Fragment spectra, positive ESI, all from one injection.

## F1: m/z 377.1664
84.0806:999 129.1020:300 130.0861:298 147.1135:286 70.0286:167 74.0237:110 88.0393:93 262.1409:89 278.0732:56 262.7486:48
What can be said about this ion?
Tentatively Lys-Asp-Asp, NCCCCC(N)C(=O)NC(CC(=O)O)C(=O)NC(CC(=O)O)C(=O)O or a related isomer (C14H24N4O8, [M+H]+). tR 14.9 min. Collision energy 50.
Fragment ions: 70.0286: C3H4NO+; 74.0237: C2H4NO2+; 84.0806: C5H10N+; 88.0393: C3H6NO2+; 129.1020: C6H13N2O+; 130.0861: C6H12NO2+; 147.1135: C6H15N2O2+

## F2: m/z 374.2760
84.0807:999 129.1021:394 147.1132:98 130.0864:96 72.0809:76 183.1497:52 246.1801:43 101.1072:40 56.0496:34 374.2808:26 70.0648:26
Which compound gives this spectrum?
Tentatively lysylvalyllysine, CC(C)C(NC(=O)C(N)CCCCN)C(=O)NC(CCCCN)C(=O)O or a related isomer (C17H35N5O4, [M+H]+). tR 14.9 min. Collision energy 50.
Candidates for C17H35N5O4 [M+H]+, with the chance of each: lysylvalyllysine, CC(C)C(NC(=O)C(N)CCCCN)C(=O)NC(CCCCN)C(=O)O, p=38%; none of these, p=62%
Fragment ions: 72.0809: C4H10N+; 84.0807: C5H10N+; 129.1021: C6H13N2O+; 130.0864: C6H12NO2+; 147.1132: C6H15N2O2+; 183.1497: C10H19N2O+; 246.1801: C11H24N3O3+

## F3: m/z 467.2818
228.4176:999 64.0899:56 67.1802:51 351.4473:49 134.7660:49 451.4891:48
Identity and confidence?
Ion formula probably C18H39N6O8+. This ion alone may not settle the call. Much of the strong signal is not assigned to this ion. tR 14.9 min. Collision energy 50.

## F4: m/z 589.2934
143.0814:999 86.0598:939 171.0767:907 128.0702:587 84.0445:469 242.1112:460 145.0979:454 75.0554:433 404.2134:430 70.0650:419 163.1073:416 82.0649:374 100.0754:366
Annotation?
Ion formula probably C23H41N8O10+. tR 14.9 min. Collision energy 50.
Fragment ions: 70.0650: C4H8N+; 75.0554: C2H7N2O+; 82.0649: C5H8N+; 84.0445: C4H6NO+; 86.0598: C4H8NO+; 100.0754: C5H10NO+; 128.0702: C6H10NO2+; 143.0814: C6H11N2O2+; 145.0979: C6H13N2O2+; 163.1073: C6H15N2O3+; 171.0767: C7H11N2O3+; 404.2134: C16H30N5O7+

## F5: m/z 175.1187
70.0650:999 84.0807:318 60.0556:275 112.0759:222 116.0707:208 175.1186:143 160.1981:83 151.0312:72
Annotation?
[M+H]+ of C6H14N4O2; best candidate, uncertain: Arginine, NC(N)=NCCCC(N)C(=O)O. A better scan would help confirm this. tR 14.9 min. Collision energy 50.
Candidates for C6H14N4O2 [M+H]+, with the chance of each: Arginine, NC(N)=NCCCC(N)C(=O)O, p=70%; none of these, p=30%
Fragment ions: 70.0650: C4H8N+; 84.0807: C5H10N+ (CH5N3O2 lost); 116.0707: C5H10NO2+ (CH5N3 lost); 175.1186: C6H15N4O2+ (precursor)

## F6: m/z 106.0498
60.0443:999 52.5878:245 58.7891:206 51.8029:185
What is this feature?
Ion C3H8NO3+, likely [M+H]+ of C3H7NO3; structure open. A better scan would help confirm this. tR 14.9 min. Collision energy 50.
Candidates for C3H7NO3 [M+H]+, with the chance of each: SERINE, NC(CO)C(=O)O, p=31%; none of these, p=69%
Fragment ions: 60.0443: C2H6NO+ (CH2O2 lost)

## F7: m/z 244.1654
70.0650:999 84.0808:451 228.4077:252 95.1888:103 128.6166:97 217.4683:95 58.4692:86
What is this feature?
Ion formula probably C11H22N3O3+. tR 14.9 min. Collision energy 50.
Candidates for C11H21N3O3 [M+H]+, with the chance of each: prolyllysine, NCCCCC(NC(=O)C1CCCN1)C(=O)O, p=10%; none of these, p=90%
Fragment ions: 70.0650: C4H8N+; 84.0808: C5H10N+

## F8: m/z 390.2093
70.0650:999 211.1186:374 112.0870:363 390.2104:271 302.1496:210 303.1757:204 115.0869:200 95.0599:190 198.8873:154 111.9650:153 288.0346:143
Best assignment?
Ion C14H28N7O6+, likely [M+H]+ of C14H27N7O6; structure open. tR 15.0 min. Collision energy 50.
Fragment ions: 70.0650: C4H8N+; 95.0599: C5H7N2+; 112.0870: C5H10N3+; 115.0869: C5H11N2O+; 211.1186: C9H15N4O2+; 390.2104: C14H28N7O6+ (precursor)

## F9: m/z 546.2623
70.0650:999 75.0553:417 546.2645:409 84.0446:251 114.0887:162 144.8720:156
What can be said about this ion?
Ion formula probably C20H36N9O9+. tR 15.0 min. Collision energy 50.
Fragment ions: 70.0650: C4H8N+; 75.0553: C2H7N2O+; 84.0446: C4H6NO+; 546.2645: C20H36N9O9+ (precursor)

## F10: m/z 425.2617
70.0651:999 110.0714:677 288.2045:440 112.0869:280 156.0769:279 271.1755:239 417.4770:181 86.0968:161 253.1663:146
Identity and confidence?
Tentatively CCC(C)C(NC(=O)C(N)CCCN=C(N)N)C(=O)NC(Cc1cnc[nH]1)C(=O)O or a related isomer (C18H32N8O4, [M+H]+). tR 15.0 min. Collision energy 50.
Fragment ions: 70.0651: C4H8N+; 86.0968: C5H12N+; 110.0714: C5H8N3+; 112.0869: C5H10N3+; 156.0769: C6H10N3O2+; 253.1663: C12H21N4O2+; 271.1755: C12H23N4O3+

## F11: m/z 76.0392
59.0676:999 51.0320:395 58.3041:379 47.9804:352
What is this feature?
Ion formula probably C2H6NO2+. Much of the strong signal is not assigned to this ion. tR 15.0 min. Collision energy 50.

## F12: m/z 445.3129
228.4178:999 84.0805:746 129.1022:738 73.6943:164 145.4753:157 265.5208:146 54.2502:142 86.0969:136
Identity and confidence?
Ion C20H41N6O5+, likely [M+H]+ of C20H40N6O5; structure open. Likely class: Polypeptides. tR 15.0 min. Collision energy 50.
Fragment ions: 84.0805: C5H10N+; 86.0969: C5H12N+; 129.1022: C6H13N2O+

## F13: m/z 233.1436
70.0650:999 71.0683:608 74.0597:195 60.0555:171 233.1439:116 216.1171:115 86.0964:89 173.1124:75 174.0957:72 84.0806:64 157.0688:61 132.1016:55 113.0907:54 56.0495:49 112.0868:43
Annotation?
Tentatively Arginylglycine, N=C(N)NCCCC(N)C(=O)NCC(=O)O or a related isomer (C8H17N5O3, [M+H]+). Likely class: Carboxylic acids and derivatives. The selected precursor is its M+1 isotope peak. tR 15.0 min. Collision energy 50.

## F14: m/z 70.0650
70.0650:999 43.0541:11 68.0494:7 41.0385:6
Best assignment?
The ion is C4H8N+. May be an in-source fragment. tR 15.0 min. Collision energy 50.
Fragment ions: 41.0385: C3H5+ (CH3N lost); 43.0541: C3H7+ (HCN lost); 70.0650: C4H8N+ (precursor)

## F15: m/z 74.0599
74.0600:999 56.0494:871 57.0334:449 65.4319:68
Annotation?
Ion C3H8NO+, likely [M+H]+ of C3H7NO; structure open. tR 15.0 min. Collision energy 50.
Candidates for C3H7NO [M+H]+, with the chance of each: Aminoacetone, CC(=O)CN, p=39%; Propanamide, CCC(N)=O, p=9%; 2-aminoprop-2-en-1-ol, C=C(N)CO, p=3%; none of these, p=49%
Fragment ions: 56.0494: C3H6N+ (H2O lost); 57.0334: C3H5O+ (NH3 lost); 74.0600: C3H8NO+ (precursor)

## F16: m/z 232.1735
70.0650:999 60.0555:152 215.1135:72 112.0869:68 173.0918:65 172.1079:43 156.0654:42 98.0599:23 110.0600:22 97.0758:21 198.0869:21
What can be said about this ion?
Ion C11H23N2O3+, likely [M+H]+ of C11H22N2O3; structure open. The selected precursor is its M+1 isotope peak. The spectrum may be mixed. tR 15.0 min. Collision energy 50.

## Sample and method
Organism: Escherichia coli
Acquired on: Thermo Orbitrap Exploris 240
Time: 2 h
Material: culture supernatant
Treatment: untreated growth control
Strain: clinical isolate
Run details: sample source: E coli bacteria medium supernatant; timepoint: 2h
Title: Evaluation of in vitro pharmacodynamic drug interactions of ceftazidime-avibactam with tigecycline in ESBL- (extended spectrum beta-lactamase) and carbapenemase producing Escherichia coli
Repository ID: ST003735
